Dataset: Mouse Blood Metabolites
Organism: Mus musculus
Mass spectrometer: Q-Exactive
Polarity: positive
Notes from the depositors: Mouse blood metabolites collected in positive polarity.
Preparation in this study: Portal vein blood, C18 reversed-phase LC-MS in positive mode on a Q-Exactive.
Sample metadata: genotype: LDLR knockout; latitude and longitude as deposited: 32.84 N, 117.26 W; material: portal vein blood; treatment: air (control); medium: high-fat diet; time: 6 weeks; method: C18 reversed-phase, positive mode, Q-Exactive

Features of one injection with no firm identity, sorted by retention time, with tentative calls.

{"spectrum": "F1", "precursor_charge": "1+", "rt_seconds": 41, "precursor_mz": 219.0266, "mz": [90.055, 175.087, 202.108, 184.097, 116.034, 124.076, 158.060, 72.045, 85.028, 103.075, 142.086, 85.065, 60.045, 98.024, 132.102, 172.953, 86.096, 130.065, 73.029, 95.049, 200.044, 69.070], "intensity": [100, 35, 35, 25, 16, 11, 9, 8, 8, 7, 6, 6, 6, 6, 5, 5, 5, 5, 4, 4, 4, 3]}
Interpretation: Low-mass fragments fit 116.034 C4H6NO3+, 98.024 C4H4NO2+, 90.055 C3H8NO2+, 85.028 C4H5O2+, 72.045 C3H6NO+, 60.045 C2H6NO+.

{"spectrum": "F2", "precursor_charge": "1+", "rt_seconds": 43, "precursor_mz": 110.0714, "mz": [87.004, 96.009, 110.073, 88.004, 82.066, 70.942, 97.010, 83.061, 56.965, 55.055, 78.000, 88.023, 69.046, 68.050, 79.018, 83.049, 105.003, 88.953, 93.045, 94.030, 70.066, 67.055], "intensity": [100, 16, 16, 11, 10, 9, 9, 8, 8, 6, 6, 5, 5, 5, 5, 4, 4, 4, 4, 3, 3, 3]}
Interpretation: Likely formula C5H7N3 ([M+H]+, ion C5H8N3+). Much of the strong signal is not assigned to this ion.

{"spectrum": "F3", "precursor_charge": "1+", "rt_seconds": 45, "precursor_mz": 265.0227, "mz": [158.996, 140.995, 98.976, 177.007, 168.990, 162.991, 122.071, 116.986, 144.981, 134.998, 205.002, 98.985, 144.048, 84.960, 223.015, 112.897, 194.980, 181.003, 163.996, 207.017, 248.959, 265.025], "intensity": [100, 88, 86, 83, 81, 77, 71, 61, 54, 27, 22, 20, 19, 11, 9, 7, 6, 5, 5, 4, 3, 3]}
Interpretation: Likely metal adduct ion.

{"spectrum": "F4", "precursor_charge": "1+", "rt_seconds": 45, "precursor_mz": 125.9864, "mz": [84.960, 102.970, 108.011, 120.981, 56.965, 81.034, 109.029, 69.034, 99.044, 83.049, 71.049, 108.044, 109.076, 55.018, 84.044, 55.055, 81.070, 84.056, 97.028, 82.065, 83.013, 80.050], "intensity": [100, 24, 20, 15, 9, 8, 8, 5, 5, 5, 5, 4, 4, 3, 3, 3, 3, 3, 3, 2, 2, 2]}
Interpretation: Likely calcium adduct ion: CaC3H4NO2+.

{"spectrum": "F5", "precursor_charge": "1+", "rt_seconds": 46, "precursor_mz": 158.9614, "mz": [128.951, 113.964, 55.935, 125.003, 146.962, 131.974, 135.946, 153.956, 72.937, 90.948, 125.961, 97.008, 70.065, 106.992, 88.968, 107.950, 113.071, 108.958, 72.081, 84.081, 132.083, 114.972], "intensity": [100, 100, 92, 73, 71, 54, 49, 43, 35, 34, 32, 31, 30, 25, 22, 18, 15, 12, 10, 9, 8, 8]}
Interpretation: Likely inorganic or metal-containing ion.

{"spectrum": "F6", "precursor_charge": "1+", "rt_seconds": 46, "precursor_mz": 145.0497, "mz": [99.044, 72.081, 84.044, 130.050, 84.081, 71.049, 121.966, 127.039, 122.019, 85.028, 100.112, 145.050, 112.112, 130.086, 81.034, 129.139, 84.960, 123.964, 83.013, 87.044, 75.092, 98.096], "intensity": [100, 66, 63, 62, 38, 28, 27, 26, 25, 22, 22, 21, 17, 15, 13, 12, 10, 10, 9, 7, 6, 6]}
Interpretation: Losses from the precursor: H2O to 127.039, CH2O2 to 99.044, C2H4O2 to 85.028, C2H2O3 to 71.049. Low-mass fragments fit 87.044 C4H7O2+, 85.028 C4H5O2+, 84.044 C4H6NO+, 83.013 C4H3O2+. Often a marker: 84.044 (glutamate or glutamine fragment); isomers are possible.

{"spectrum": "F7", "precursor_charge": "1+", "rt_seconds": 47, "precursor_mz": 349.0537, "mz": [137.046, 136.062, 97.028, 138.050, 112.896, 169.986], "intensity": [100, 18, 12, 7, 2, 2], "ion": ["C5H5N4O+", "C7H8N2O+•", "C5H5O2+", "", "", ""]}
Interpretation: Tentatively Inosine-5'-monophosphate, O=c1nc[nH]c2c1ncn2C1OC(COP(=O)(O)O)C(O)C1O (C10H13N4O8P, [M+H]+). Likely class: Purine nucleotides.
Ranked candidates for C10H13N4O8P [M+H]+: Inosine-5'-monophosphate, O=c1nc[nH]c2c1ncn2C1OC(COP(=O)(O)O)C(O)C1O, p=68%; none of these, p=32%

{"spectrum": "F8", "precursor_charge": "1+", "rt_seconds": 48, "precursor_mz": 73.0650, "mz": [55.055, 56.050, 73.065, 57.034, 56.058, 57.058, 58.042, 71.029, 59.522, 53.039, 68.527, 55.018], "intensity": [100, 34, 29, 12, 6, 5, 4, 3, 3, 2, 1, 1], "ion": ["C4H7+ loss of H2O", "", "C4H9O+ (precursor)", "C3H5O+ loss of CH4", "", "", "", "", "", "", "", ""]}
Interpretation: Likely formula C4H8O ([M+H]+, ion C4H9O+). Likely class: Organooxygen compounds.
Ranked candidates for C4H8O [M+H]+: 2-methylpropanal, CC(C)C=O, p=39%; Butanone, CCC(C)=O, p=11%; none of these, p=50%

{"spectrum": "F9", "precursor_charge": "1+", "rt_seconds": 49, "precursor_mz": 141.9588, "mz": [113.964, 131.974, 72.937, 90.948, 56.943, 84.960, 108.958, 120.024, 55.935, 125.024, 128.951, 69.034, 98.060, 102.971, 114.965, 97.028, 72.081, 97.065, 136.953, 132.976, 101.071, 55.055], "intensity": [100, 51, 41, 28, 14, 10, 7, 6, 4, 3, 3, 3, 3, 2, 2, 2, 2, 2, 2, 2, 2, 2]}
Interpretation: Likely inorganic or metal-containing ion.

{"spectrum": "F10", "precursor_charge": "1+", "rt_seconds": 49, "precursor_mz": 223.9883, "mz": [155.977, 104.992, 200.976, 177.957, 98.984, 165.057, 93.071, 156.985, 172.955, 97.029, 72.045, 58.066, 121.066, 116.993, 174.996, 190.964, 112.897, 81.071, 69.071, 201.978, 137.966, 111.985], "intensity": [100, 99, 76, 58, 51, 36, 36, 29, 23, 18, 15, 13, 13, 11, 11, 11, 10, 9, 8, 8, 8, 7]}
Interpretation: Likely inorganic or metal-containing ion. This scan alone may not settle the call.

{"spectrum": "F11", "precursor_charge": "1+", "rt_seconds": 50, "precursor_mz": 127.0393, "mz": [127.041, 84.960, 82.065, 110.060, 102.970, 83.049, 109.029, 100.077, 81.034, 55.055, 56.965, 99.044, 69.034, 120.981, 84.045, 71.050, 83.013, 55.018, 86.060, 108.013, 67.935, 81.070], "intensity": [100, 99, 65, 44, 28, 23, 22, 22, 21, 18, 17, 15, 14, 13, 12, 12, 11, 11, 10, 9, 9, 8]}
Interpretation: Losses from the precursor: H2O to 109.029, CO to 99.044, CO2 to 83.049, CH2O2 to 81.034. Low-mass fragments fit 83.013 C4H3O2+, 55.055 C4H7+, 55.018 C3H3O+.

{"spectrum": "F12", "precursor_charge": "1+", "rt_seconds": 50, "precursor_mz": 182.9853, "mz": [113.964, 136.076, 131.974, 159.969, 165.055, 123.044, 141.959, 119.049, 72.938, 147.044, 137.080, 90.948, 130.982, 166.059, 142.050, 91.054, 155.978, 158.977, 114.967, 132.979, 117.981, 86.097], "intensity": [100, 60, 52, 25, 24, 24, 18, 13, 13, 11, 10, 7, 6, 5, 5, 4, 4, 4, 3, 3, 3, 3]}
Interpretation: Likely iron adduct ion: FeC5H7N2O2+.

{"spectrum": "F13", "precursor_charge": "1+", "rt_seconds": 51, "precursor_mz": 229.1550, "mz": [116.071, 127.033, 86.096, 186.106, 70.065, 60.081, 229.155, 161.963, 128.952, 117.075, 185.101, 179.974, 206.894, 146.963, 156.042, 188.927, 128.037, 87.100, 113.965, 187.110, 211.943, 189.035], "intensity": [100, 77, 73, 37, 34, 30, 22, 8, 8, 7, 6, 6, 5, 3, 3, 3, 3, 3, 2, 2, 2, 2], "ion": ["C5H10NO2+", "", "C5H12N+", "", "C4H8N+", "C3H10N+", "C11H21N2O3+ (precursor)", "", "", "", "", "", "", "", "", "", "", "", "", "", "", ""]}
Interpretation: [M+H]+ of C11H20N2O3; a weak lead is H-Ile-Pro-OH, CCC(C)C(N)C(=O)N1CCCC1C(=O)O or something close to it.
Ranked candidates for C11H20N2O3 [M+H]+: H-Ile-Pro-OH, CCC(C)C(N)C(=O)N1CCCC1C(=O)O, p=15%; Leucylproline, CC(C)CC(N)C(=O)N1CCCC1C(=O)O, p=9%; none of these, p=76%

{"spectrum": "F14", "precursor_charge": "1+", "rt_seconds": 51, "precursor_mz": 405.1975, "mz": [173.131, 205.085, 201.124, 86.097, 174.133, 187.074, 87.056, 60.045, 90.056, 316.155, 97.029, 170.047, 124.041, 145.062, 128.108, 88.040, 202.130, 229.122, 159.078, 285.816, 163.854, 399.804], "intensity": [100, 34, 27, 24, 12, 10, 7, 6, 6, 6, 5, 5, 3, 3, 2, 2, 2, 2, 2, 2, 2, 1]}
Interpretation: Likely formula C16H28N4O8 ([M+H]+, ion C16H29N4O8+).

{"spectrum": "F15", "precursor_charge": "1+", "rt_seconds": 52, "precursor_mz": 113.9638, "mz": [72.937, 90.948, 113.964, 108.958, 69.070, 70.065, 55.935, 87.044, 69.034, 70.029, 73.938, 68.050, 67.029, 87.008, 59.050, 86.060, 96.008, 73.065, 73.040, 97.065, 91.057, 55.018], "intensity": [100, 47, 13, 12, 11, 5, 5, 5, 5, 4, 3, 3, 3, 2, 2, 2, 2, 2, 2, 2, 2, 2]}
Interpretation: Likely iron adduct ion: FeC2H4NO+.

{"spectrum": "F16", "precursor_charge": "1+", "rt_seconds": 53, "precursor_mz": 104.1070, "mz": [104.107, 58.066, 60.081, 60.045, 97.009, 61.012, 62.929, 56.966, 61.040, 85.029, 95.050, 86.061, 84.016, 56.050], "intensity": [100, 16, 14, 7, 4, 2, 2, 2, 2, 1, 1, 1, 1, 1], "ion": ["C5H14NO+ (precursor)", "C3H8N+ dimethyliminium", "C3H10N+ protonated trimethylamine", "C2H6NO+ loss of C3H8", "", "", "", "", "", "", "", "", "", "C3H6N+ loss of C2H8O"]}
Interpretation: [M]+ of C5H14NO, probably Choline, C[N+](C)(C)CCO. This scan alone may not settle the call.
Ranked candidates for C5H14NO [M]+: Choline, C[N+](C)(C)CCO, p=79%; none of these, p=21%

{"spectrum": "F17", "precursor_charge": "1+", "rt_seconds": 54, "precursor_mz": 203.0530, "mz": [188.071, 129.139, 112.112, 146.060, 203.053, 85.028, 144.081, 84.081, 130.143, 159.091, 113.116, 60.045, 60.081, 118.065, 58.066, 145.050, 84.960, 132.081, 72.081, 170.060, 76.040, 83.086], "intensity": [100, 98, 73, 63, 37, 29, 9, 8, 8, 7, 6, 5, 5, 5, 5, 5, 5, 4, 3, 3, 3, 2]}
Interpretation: Ion formula probably C6H12NaO6+. Much of the strong signal is not assigned to this ion.

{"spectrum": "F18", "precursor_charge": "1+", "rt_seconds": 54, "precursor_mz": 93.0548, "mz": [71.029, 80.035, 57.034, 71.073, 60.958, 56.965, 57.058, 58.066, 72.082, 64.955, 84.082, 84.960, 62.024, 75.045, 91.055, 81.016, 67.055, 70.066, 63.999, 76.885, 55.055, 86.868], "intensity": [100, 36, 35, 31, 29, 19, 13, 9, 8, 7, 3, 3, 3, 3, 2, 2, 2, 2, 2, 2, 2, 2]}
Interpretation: Ion formula C3H9O3+; adduct and structure open. Much of the strong signal is not assigned to this ion.

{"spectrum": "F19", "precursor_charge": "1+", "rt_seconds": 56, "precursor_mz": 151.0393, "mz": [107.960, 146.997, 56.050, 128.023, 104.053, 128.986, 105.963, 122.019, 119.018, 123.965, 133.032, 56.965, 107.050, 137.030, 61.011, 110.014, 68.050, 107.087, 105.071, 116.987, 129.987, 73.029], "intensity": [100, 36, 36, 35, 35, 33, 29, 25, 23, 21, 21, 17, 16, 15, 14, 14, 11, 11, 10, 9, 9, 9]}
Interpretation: Ion formula probably C8H7O3+. This scan alone may not settle the call. Much of the strong signal is not assigned to this ion.

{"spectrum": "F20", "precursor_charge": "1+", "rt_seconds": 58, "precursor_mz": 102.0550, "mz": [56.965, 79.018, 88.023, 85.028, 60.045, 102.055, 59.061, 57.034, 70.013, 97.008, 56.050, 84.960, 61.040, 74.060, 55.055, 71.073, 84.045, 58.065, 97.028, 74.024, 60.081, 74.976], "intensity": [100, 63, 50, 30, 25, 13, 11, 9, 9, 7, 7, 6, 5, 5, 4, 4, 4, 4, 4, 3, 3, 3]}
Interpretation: Ion formula probably C4H8NO2+. Much of the strong signal is not assigned to this ion.

{"spectrum": "F21", "precursor_charge": "1+", "rt_seconds": 59, "precursor_mz": 74.0603, "mz": [74.060, 55.055, 56.050, 57.034, 56.965, 58.029, 71.030, 59.522, 58.042, 53.039, 64.956, 72.029], "intensity": [100, 69, 60, 37, 6, 5, 2, 2, 2, 2, 1, 1], "ion": ["C3H8NO+ (precursor)", "", "C3H6N+ loss of H2O", "C3H5O+ loss of NH3", "", "C2H4NO+ loss of CH4", "", "", "", "", "", ""]}
Interpretation: Likely formula C3H7NO ([M+H]+, ion C3H8NO+).
Ranked candidates for C3H7NO [M+H]+: Aminoacetone, CC(=O)CN, p=38%; Propanamide, CCC(N)=O, p=4%; 3-Aminopropanal, NCCC=O, p=3%; none of these, p=55%

{"spectrum": "F22", "precursor_charge": "1+", "rt_seconds": 59, "precursor_mz": 73.0651, "mz": [55.055, 56.050, 73.065, 57.034, 59.521, 57.058, 58.042, 71.029, 53.039, 68.527, 60.958], "intensity": [100, 50, 36, 18, 5, 3, 3, 3, 3, 2, 1], "ion": ["C4H7+ loss of H2O", "", "C4H9O+ (precursor)", "C3H5O+ loss of CH4", "", "", "", "", "", "", ""]}
Interpretation: Likely formula C4H8O ([M+H]+, ion C4H9O+).
Ranked candidates for C4H8O [M+H]+: 2-methylpropanal, CC(C)C=O, p=39%; Butanone, CCC(C)=O, p=11%; none of these, p=50%
